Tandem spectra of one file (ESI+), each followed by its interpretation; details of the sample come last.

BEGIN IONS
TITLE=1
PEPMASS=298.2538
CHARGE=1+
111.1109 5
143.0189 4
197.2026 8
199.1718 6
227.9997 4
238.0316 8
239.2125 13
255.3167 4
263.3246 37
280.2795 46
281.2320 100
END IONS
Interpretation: Ion formula probably C21H32N+. A better scan would help confirm this. Much of the strong signal is not assigned to this ion. RT 11.5 min.

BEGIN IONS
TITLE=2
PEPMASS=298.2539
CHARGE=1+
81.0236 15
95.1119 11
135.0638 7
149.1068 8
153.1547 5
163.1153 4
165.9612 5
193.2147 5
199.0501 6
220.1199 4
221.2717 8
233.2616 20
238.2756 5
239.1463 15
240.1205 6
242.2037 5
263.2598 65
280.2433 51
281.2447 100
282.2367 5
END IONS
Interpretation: Ion formula probably C21H32N+. A better scan would help confirm this. Much of the strong signal is not assigned to this ion. RT 11.7 min.

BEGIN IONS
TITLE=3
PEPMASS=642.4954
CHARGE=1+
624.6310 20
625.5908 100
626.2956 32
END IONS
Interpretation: The ion is C36H68NO8+. A better scan would help confirm this. Much of the strong signal is not assigned to this ion. RT 11.4 min.

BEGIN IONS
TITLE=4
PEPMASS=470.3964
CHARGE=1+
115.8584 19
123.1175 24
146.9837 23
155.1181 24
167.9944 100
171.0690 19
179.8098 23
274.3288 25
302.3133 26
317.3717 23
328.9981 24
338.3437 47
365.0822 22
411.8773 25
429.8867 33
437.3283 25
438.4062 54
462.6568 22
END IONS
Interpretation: Low-mass fragments fit 155.1181 C8H15N2O+, 123.1175 C9H15+. No confident formula. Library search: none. RT 11.1 min.

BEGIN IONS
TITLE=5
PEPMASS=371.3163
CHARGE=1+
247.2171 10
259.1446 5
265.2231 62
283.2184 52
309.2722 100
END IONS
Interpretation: The ion is C22H43O4+. A better scan would help confirm this. Much of the strong signal is not assigned to this ion. RT 11.1 min.

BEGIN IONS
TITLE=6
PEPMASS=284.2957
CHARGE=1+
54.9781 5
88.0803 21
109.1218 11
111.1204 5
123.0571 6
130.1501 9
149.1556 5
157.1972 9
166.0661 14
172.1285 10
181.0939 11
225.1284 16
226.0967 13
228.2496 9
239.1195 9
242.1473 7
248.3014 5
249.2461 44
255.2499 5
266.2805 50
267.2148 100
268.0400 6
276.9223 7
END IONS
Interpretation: Ion formula probably C18H38NO+. Much of the strong signal is not assigned to this ion. RT 11.8 min.

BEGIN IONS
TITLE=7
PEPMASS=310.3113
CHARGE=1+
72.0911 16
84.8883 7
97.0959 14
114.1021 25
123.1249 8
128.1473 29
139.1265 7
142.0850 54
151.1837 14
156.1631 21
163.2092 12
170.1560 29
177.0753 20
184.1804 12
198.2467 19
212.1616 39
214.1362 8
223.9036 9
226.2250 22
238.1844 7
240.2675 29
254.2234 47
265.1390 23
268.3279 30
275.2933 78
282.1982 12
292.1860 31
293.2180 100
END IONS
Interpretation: The ion is C20H40NO+. A better scan would help confirm this. Much of the strong signal is not assigned to this ion. RT 11.7 min.

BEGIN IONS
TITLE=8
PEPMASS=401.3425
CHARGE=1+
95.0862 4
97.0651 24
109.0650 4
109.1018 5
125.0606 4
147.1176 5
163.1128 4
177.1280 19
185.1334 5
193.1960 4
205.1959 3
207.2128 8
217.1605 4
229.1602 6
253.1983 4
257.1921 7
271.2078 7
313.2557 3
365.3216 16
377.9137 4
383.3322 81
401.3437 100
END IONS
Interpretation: Losses from the precursor: H2O to 383.3322, 2 H2O to 365.3216. Likely 7-alpha-hydroxy-4-cholesten-3-one, CC(C)CCCC(C)C1CCC2C3C(O)CC4=CC(=O)CCC4(C)C3CCC12C or a close isomer (C27H44O2, [M+H]+). RT 11.8 min.
Candidates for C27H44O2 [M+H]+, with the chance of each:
- 7-alpha-hydroxy-4-cholesten-3-one, CC(C)CCCC(C)C1CCC2C3C(O)CC4=CC(=O)CCC4(C)C3CCC12C (0.45)
- CC(C)CCCC(C)C1CC(O)C2C3CC=C4CC(=O)CCC4(C)C3CCC12C (0.15)
- CC(C)CCCC(C)C1CCC2C3=C(CCC21C)C1(C)CCC(=O)CC1C(O)C3 (in silico) (0.03)
- CC(C)CCCC(C)C1CCC2C3=CCC4(O)CC(=O)CCC4(C)C3CCC21C (in silico) (0.03)
- other (0.34)

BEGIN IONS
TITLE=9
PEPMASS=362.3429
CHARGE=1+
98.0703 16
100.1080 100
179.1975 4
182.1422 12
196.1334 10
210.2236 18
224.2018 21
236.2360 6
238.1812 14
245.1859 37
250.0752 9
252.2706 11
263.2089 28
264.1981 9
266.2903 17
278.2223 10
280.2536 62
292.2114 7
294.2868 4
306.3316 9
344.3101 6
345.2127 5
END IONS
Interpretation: Ion formula probably C24H44NO+. Much of the strong signal is not assigned to this ion. RT 11.7 min.

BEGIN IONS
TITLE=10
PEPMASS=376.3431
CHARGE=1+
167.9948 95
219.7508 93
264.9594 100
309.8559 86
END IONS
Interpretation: Ion formula probably C21H46NO4+. A better scan would help confirm this. RT 11.8 min.

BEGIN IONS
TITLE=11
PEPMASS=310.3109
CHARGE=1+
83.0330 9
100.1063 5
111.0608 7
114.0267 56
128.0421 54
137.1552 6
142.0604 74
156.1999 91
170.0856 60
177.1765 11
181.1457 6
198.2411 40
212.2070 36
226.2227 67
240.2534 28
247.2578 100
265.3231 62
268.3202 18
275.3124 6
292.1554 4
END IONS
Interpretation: Ion formula probably C20H40NO+. A better scan would help confirm this. Much of the strong signal is not assigned to this ion. RT 11.5 min.

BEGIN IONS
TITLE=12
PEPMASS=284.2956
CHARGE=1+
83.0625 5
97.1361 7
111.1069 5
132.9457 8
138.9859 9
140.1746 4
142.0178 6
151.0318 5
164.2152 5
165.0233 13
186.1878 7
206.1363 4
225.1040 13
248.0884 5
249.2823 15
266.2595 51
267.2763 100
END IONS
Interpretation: Ion formula probably C18H38NO+. Much of the strong signal is not assigned to this ion. RT 11.4 min.

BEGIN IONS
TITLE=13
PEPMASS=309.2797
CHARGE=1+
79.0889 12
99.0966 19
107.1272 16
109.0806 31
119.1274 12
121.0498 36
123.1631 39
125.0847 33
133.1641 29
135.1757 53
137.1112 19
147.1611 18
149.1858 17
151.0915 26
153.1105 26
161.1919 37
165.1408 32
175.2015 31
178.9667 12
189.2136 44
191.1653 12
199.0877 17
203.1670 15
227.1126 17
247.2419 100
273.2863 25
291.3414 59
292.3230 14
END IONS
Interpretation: Ion formula probably C20H37O2+. Much of the strong signal is not assigned to this ion. RT 11.0 min.

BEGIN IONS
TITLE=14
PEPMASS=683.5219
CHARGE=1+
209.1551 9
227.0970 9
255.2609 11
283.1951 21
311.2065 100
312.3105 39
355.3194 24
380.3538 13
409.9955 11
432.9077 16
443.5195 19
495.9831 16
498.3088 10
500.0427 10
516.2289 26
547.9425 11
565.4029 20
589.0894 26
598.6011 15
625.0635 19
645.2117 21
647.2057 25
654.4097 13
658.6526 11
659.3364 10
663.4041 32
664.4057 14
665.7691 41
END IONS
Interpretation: The ion is C38H71N2O8+. This ion alone may not settle the call. RT 11.3 min.

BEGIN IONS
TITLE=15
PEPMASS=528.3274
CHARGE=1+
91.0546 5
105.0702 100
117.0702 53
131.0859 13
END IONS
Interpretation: Low-mass fragments fit 131.0859 C10H11+, 117.0702 C9H9+, 105.0702 C8H9+. Formula candidates: C38H42NO+ (100% of fragment height). The first would be C38H41NO as [M+H]+. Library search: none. RT 11.8 min.

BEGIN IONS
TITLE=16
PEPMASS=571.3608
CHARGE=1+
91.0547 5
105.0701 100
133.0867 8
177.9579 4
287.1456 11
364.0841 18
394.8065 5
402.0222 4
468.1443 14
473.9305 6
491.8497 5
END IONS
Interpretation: Low-mass fragments fit 133.0867 C6H13O3+, 105.0701 C8H9+. Formula candidates: C29H51N2O9+ (41% of fragment height). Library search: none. RT 11.1 min.

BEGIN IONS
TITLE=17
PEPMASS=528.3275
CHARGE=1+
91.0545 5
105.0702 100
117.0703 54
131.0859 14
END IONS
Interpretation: Low-mass fragments fit 131.0859 C10H11+, 117.0703 C9H9+, 105.0702 C8H9+, 91.0545 C7H7+. Formula candidates: C38H42NO+ (100% of fragment height). The first would be C38H41NO as [M+H]+. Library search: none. RT 11.6 min.

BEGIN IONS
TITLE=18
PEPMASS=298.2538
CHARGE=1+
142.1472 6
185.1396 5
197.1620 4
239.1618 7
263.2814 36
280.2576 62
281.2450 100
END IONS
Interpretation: Ion formula probably C21H32N+. A better scan would help confirm this. Much of the strong signal is not assigned to this ion. RT 11.2 min.

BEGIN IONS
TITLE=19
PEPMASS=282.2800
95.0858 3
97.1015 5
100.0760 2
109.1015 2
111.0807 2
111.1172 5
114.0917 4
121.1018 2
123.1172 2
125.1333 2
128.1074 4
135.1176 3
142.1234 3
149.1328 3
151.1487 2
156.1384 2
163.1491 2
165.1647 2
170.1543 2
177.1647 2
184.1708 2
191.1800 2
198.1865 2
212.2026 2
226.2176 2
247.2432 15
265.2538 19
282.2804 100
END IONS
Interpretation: Losses from the precursor: NH3 to 265.2538, H2O + NH3 to 247.2432. Tentatively the lipid FA 18:1 amide (C18H35NO, [M+H]+). RT 11.7 min.

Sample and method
Source: Homo sapiens
Mass spectrometer: LTQ Orbitrap Velos
Preparation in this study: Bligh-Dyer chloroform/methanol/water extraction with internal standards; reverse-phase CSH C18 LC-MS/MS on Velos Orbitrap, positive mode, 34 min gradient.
Strain: HEK293T-ACE2
Treatment: mock infection
Material: cells
Study: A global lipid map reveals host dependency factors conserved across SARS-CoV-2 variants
Tags: SARS-CoV-2, coronavirus, COVID-19, lipidomics, triacylglycerol, lipid droplets
MassIVE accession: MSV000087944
